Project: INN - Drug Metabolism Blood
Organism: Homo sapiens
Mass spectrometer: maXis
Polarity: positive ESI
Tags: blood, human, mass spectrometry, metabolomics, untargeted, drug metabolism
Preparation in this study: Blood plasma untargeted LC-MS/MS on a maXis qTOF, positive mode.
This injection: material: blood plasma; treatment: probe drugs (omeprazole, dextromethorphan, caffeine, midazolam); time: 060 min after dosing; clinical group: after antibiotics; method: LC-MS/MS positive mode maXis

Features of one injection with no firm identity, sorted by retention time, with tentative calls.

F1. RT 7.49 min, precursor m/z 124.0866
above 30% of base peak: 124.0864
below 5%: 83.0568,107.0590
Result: Reads as inorganic or metal-containing ion. A better scan would help confirm this.

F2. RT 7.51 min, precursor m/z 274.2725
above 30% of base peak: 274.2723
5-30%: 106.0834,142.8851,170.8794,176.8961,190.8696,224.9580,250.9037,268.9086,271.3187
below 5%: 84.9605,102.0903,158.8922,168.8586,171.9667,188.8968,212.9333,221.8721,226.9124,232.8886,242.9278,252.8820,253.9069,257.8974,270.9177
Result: Ion formula probably C16H36NO2+. A better scan would help confirm this.

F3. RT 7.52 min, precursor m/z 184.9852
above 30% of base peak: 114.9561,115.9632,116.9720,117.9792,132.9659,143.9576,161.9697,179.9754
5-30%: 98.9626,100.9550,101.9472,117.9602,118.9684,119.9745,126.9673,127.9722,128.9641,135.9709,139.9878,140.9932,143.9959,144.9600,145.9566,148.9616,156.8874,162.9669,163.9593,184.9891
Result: Reads as inorganic or metal-containing ion.

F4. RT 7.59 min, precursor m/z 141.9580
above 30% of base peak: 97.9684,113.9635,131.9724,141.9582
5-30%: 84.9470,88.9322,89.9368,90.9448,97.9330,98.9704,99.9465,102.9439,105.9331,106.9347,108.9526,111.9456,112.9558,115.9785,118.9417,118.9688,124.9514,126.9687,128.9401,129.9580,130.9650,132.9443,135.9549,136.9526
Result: Reads as inorganic or metal-containing ion.
